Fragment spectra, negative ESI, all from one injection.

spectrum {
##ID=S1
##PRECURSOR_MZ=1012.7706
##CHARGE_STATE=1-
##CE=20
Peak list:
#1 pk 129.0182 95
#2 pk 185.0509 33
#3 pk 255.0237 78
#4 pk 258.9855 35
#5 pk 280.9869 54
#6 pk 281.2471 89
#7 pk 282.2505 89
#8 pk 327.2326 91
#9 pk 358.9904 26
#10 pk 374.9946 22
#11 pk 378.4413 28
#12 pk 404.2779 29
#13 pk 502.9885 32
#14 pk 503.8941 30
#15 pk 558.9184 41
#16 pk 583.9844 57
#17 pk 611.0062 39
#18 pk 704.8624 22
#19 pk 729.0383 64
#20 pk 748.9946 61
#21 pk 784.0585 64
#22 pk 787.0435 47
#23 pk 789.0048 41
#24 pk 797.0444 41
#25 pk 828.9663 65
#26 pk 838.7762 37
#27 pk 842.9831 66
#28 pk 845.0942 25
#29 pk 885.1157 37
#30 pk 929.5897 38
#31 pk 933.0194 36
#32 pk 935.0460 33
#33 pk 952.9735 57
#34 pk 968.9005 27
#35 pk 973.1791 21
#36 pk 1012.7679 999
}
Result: Ion formula probably C58H108O11P-. The selected precursor is its M+1 isotope peak. Retention 16.2 min.

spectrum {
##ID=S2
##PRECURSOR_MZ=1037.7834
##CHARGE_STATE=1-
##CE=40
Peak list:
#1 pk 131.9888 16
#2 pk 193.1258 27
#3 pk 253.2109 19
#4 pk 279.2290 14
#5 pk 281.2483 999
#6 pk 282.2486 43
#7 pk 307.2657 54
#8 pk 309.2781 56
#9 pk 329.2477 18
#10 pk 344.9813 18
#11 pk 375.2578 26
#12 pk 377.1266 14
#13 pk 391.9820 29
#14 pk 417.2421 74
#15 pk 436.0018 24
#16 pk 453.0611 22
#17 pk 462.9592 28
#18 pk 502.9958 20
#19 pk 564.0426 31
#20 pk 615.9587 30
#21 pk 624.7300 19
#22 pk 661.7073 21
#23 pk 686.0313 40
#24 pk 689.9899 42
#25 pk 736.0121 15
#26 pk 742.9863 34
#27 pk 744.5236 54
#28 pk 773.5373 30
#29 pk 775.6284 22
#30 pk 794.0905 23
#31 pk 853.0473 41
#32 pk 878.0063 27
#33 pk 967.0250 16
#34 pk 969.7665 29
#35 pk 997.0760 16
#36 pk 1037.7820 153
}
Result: Ion formula probably C67H105O8-. Retention 16.2 min.
Assigned peaks: 281.2483: C18H33O2- | 309.2781: C20H37O2- | 417.2421: C28H33O3- | 1037.7820: C67H105O8- precursor

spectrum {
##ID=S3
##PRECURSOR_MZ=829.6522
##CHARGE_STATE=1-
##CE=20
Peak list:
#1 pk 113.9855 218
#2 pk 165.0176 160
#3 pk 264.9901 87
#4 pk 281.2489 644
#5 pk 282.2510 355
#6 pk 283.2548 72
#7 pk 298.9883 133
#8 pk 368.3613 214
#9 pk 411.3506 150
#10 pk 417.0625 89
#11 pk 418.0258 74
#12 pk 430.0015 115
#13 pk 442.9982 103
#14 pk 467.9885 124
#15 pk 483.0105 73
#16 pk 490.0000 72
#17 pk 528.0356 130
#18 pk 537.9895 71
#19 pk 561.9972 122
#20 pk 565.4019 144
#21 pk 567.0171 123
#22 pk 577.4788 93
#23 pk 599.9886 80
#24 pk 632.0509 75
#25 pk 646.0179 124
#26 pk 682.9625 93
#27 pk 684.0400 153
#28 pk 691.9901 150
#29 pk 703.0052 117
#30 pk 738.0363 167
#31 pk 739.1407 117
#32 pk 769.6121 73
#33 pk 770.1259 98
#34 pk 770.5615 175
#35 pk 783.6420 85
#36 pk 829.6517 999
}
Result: Ion formula probably C47H91NO8P-. The selected precursor is its M+1 isotope peak. The spectrum may be mixed. Retention 16.4 min.

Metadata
Instrument: Agilent 6560 Ion Mobility
This injection: run type: pooled QC; method: negative mode, DDA, reversed phase lipidomics; chromatography: Reversed phase; Thermo Hypersil GOLD aQ (100 x 2.1mm,1.9um); material: Kidney
Title: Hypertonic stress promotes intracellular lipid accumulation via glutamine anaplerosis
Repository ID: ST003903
